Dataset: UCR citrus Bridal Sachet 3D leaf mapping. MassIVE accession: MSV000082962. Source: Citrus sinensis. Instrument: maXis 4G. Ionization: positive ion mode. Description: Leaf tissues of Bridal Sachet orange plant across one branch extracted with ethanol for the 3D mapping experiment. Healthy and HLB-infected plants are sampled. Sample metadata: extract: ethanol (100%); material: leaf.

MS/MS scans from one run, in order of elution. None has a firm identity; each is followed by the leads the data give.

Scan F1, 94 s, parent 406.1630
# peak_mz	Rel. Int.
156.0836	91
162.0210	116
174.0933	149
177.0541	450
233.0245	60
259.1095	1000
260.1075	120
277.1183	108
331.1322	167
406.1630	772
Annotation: Mass differences fit C2H5NO2 to 331.1322, C5H7NO3 to 277.1183, C6H10O4 to 260.1075. Ion formula probably C24H24NO5+. This scan alone may not settle the call. Estimated probability 0.87.

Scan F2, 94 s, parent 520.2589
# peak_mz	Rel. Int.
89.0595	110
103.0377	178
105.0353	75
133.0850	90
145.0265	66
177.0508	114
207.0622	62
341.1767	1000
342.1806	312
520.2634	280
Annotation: Ion formula probably C20H42NO14+. This scan alone may not settle the call. Estimated probability 0.73.
Possible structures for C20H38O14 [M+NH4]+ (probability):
- O=C(O)COCCOCCOCCOCCOCCOCCOC1OC(CO)C(O)C(O)C1O (in silico), p=0.10
- none of these, p=0.90

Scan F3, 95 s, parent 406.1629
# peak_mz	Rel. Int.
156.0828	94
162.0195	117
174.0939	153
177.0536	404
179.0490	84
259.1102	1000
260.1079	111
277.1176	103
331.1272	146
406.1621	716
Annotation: Mass differences fit C5H7NO3 to 277.1176, C6H10O4 to 260.1079. Ion formula probably C24H24NO5+. This scan alone may not settle the call. Estimated probability 0.85.

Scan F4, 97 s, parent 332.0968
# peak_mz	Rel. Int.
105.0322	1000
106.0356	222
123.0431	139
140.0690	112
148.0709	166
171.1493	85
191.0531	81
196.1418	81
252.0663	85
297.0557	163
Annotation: Likely formula C13H14O9 ([M+NH4]+, ion C13H18NO9+). This scan alone may not settle the call. Estimated probability 0.93.
Possible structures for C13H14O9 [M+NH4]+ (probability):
- 2-benzoyloxy-3,4,5-trihydroxyhexanedioic acid, O=C(OC(C(=O)O)C(O)C(O)C(O)C(=O)O)c1ccccc1, p=0.45
- O=C(OC(C(O)C(=O)O)C(O)C(O)C(=O)O)c1ccccc1 (in silico), p=0.04
- none of these, p=0.51

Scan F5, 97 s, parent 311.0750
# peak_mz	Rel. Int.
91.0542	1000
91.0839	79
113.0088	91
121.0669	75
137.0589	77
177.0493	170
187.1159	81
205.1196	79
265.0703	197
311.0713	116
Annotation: Mass differences fit CH2O2 to 265.0703. Assigned ions: 265.0703 C13H13O6+, 137.0589 C8H9O2+, 113.0088 CH5O6+, 91.0542 C7H7+. Ion formula probably C14H15O8+. Estimated probability 0.61.

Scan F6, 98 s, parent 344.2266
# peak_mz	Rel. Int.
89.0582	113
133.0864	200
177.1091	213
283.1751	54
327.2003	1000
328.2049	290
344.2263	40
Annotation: Mass differences fit NH3 to 327.2003. [M+NH4]+ of C14H30O8, probably heptaethylene glycol, OCCOCCOCCOCCOCCOCCOCCO. Class: Organooxygen compounds. This scan alone may not settle the call. Estimated probability 0.89.
Possible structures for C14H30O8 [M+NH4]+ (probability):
- heptaethylene glycol, OCCOCCOCCOCCOCCOCCOCCO, p=0.89
- none of these, p=0.11

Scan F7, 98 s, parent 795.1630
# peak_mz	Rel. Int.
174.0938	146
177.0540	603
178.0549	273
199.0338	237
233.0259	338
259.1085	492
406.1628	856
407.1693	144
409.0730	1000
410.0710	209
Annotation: Tentatively O-Feruloylgalactaric acid, COc1cc(C=CC(=O)OC(C(=O)O)C(O)C(O)C(O)C(=O)O)ccc1O (C16H18O11, [2M+Na]+). This ion alone may not settle the call. Estimated probability 0.62.

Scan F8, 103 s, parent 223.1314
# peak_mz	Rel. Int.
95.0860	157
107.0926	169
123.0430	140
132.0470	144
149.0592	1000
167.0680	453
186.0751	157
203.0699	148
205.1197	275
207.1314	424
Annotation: Mass differences fit H2O to 205.1197, C4H8 to 167.0680. Peaks explained: 205.1197 C13H17O2+, 167.0680 C9H11O3+, 149.0592 C9H9O2+. Likely formula C13H18O3 ([M+H]+, ion C13H19O3+). Estimated probability 0.77.

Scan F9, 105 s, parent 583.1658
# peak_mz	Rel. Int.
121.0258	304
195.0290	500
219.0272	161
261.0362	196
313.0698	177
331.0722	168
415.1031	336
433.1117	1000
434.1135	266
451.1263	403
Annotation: Mass differences fit C5H8O4 to 451.1263. Fragments: 451.1263 C21H23O11+, 433.1117 C21H21O10+, 261.0362 C13H9O6+, 195.0290 C9H7O5+. Ion formula probably C26H31O15+. Estimated probability 0.59.

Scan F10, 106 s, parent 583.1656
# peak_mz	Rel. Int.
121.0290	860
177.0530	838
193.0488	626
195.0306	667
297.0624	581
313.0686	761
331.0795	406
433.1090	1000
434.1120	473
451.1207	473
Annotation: Mass differences fit C5H8O4 to 451.1207. Peaks explained: 433.1090 C21H21O10+, 313.0686 C17H13O6+, 177.0530 C10H9O3+, 121.0290 C7H5O2+. Ion formula probably C26H31O15+. Estimated probability 0.81.

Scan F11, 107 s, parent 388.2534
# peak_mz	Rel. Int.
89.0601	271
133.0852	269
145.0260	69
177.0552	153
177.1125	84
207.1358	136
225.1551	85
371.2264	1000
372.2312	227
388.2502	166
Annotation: Mass differences fit NH3 to 371.2264. [M+NH4]+ of C16H34O9, probably Octaethylene glycol, OCCOCCOCCOCCOCCOCCOCCOCCO. Class: Organooxygen compounds. This scan alone may not settle the call. Estimated probability 0.85.
Possible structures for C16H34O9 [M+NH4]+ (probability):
- Octaethylene glycol, OCCOCCOCCOCCOCCOCCOCCOCCO, p=0.85
- none of these, p=0.15

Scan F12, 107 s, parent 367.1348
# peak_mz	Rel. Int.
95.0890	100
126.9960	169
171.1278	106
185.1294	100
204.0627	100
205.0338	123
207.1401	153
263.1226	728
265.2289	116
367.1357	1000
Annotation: Composition C16H24NaO8+; not identified further. This scan alone may not settle the call.

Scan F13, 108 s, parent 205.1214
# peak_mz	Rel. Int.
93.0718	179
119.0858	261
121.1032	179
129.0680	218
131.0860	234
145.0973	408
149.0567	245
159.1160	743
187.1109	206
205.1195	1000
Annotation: Mass differences fit H2O to 187.1109, CH2O2 to 159.1160. Fragments: 159.1160 C12H15+, 119.0858 C9H11+. Composition C13H17O2+; not identified further.

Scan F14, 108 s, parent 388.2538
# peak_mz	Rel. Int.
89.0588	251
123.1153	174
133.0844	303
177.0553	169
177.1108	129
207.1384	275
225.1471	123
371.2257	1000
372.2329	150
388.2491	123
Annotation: Mass differences fit NH3 to 371.2257. Fragment formulas: 371.2257 C16H35O9+, 207.1384 C13H19O2+, 133.0844 C6H13O3+. [M+NH4]+ of C16H34O9, probably Octaethylene glycol, OCCOCCOCCOCCOCCOCCOCCOCCO. Class: Organooxygen compounds. Estimated probability 0.77.
Possible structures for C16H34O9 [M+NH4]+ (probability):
- Octaethylene glycol, OCCOCCOCCOCCOCCOCCOCCOCCO, p=0.77
- none of these, p=0.23

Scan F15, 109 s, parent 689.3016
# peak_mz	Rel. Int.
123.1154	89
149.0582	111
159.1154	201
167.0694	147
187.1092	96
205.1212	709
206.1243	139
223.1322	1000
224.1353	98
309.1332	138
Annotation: Main product ions: 223.1322 C13H19O3+, 205.1212 C13H17O2+. Ion formula probably C32H49O16+. Estimated probability 0.62.

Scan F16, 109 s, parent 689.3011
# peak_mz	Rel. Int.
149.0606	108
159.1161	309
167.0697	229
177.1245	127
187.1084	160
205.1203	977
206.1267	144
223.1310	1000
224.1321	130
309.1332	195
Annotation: Main product ions: 223.1310 C13H19O3+, 205.1203 C13H17O2+, 159.1161 C12H15+. Ion formula probably C32H49O16+. Estimated probability 0.62.

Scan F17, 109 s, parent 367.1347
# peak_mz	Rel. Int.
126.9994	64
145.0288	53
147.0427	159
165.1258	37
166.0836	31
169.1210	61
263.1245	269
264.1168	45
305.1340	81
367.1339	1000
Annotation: Ion formula probably C16H24NaO8+. This scan alone may not settle the call. Estimated probability 0.72.

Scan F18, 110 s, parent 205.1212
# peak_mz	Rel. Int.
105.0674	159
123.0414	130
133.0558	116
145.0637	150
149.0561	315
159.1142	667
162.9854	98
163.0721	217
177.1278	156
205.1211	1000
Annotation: Mass differences fit CO to 177.1278. Main product ions: 177.1278 C12H17O+, 145.0637 C10H9O+. Likely formula C13H16O2 ([M+H]+, ion C13H17O2+).

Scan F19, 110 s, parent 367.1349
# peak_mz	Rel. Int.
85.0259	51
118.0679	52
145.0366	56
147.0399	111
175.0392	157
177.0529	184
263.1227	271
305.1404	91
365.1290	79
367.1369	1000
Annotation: Ion formula probably C16H24NaO8+. This scan alone may not settle the call. Estimated probability 0.73.

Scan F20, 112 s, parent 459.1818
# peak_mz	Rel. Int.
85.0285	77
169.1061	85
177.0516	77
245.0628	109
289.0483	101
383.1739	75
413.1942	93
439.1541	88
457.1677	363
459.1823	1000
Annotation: Fragments with one fitting formula: 85.0285 C4H5O2+. Formula: undetermined. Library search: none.

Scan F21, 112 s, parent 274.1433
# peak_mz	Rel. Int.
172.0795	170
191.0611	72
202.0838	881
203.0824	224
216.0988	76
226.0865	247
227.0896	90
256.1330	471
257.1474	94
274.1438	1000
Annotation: Mass differences fit H2O to 256.1330. Fragment formulas: 256.1330 C16H18NO2+, 226.0865 C14H12NO2+, 216.0988 C13H14NO2+, 202.0838 C12H12NO2+. Ion formula probably C16H20NO3+. Estimated probability 0.83.
Possible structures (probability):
- Edulinine, COc1c(CC(O)C(C)(C)O)c(=O)n(C)c2ccccc12 as [M+H-H2O]+, p=0.30
- Orijanone, COc1c(CC(=O)C(C)C)c(=O)n(C)c2ccccc12 as [M+H]+, p=0.10
- C=C(C)C(O)Cc1c(OC)c2ccccc2n(C)c1=O as [M+H]+, p=0.07
- COc1c(CC2OC2(C)C)c(=O)n(C)c2ccccc12 as [M+H]+, p=0.03
- none of these, p=0.50

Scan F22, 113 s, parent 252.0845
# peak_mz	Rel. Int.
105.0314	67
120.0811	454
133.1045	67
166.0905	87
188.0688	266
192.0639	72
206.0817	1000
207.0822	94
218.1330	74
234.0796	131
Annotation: Mass differences fit CH2O2 + H2O to 188.0688. Likely formula C12H13NO5 ([M+H]+, ion C12H14NO5+). This scan alone may not settle the call. Estimated probability 0.80.
Possible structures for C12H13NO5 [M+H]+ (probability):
- n-carboxyacetyl-d-phenylalanine, O=C(O)CC(=O)NC(Cc1ccccc1)C(=O)O, p=0.12
- none of these, p=0.88

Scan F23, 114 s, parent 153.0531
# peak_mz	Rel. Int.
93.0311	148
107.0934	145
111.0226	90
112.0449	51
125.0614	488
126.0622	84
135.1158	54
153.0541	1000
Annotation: Mass differences fit C2H4O2 to 93.0311. Likely formula C8H8O3 ([M+H]+, ion C8H9O3+).

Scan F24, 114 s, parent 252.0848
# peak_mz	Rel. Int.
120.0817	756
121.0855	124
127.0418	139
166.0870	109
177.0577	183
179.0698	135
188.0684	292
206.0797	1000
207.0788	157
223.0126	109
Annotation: Mass differences fit CH2O2 to 206.0797, CH2O2 + H2O to 188.0684. Fragment formulas: 206.0797 C11H12NO3+, 188.0684 C11H10NO2+, 179.0698 C10H11O3+, 120.0817 C8H10N+. [M+H]+ of C12H13NO5, probably n-carboxyacetyl-d-phenylalanine, O=C(O)CC(=O)NC(Cc1ccccc1)C(=O)O. Class: Carboxylic acids and derivatives. Estimated probability 0.71.
Possible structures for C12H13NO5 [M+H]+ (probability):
- n-carboxyacetyl-d-phenylalanine, O=C(O)CC(=O)NC(Cc1ccccc1)C(=O)O, p=0.71
- none of these, p=0.29

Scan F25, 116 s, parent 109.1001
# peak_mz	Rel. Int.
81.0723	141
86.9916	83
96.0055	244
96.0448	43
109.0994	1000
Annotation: Composition C8H13+; not identified further. This scan alone may not settle the call.

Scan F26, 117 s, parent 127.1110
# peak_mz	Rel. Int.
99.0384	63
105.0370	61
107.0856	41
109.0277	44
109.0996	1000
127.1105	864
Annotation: Mass differences fit H2O to 109.0996. Likely formula C8H14O ([M+H]+, ion C8H15O+). Estimated probability 0.85.
Possible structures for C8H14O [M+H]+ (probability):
- sulcatone, CC(=O)CCC=C(C)C, p=0.41
- 5-Octen-2-one, CCC=CCCC(C)=O, p=0.09
- none of these, p=0.50

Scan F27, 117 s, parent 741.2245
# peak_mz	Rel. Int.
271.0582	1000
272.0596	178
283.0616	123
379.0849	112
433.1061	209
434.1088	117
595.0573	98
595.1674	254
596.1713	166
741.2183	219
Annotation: Mass differences fit C6H10O4 to 595.1674. Assigned ions: 595.1674 C27H31O15+, 379.0849 C14H19O12+, 283.0616 C16H11O5+, 271.0582 C15H11O5+. Ion formula probably C33H41O19+. Estimated probability 0.82.

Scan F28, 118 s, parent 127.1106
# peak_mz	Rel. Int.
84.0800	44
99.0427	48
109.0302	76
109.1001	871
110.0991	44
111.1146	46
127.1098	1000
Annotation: Mass differences fit H2O to 109.1001. Likely formula C8H14O ([M+H]+, ion C8H15O+). This scan alone may not settle the call. Estimated probability 0.83.
Possible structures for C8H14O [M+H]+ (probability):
- sulcatone, CC(=O)CCC=C(C)C, p=0.37
- 5-Octen-2-one, CCC=CCCC(C)=O, p=0.08
- none of these, p=0.55

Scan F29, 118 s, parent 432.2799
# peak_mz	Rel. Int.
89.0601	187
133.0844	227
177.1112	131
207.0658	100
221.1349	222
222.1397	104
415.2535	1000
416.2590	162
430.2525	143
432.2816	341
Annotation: Mass differences fit NH3 to 415.2535. [M+NH4]+ of C18H38O10, probably Nonaethylene glycol, OCCOCCOCCOCCOCCOCCOCCOCCOCCO. This scan alone may not settle the call. Estimated probability 0.80.
Possible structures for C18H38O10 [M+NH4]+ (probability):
- Nonaethylene glycol, OCCOCCOCCOCCOCCOCCOCCOCCOCCO, p=0.80
- none of these, p=0.20

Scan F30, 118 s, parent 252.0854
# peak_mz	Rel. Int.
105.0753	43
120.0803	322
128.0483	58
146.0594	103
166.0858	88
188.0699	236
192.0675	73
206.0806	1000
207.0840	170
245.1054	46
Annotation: Mass differences fit CH2O2 to 206.0806, CH2O2 + H2O to 188.0699. [M+H]+ of C12H13NO5, probably n-carboxyacetyl-d-phenylalanine, O=C(O)CC(=O)NC(Cc1ccccc1)C(=O)O. Class: Carboxylic acids and derivatives. Estimated probability 0.72.
Possible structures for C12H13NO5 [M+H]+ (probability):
- n-carboxyacetyl-d-phenylalanine, O=C(O)CC(=O)NC(Cc1ccccc1)C(=O)O, p=0.72
- none of these, p=0.28
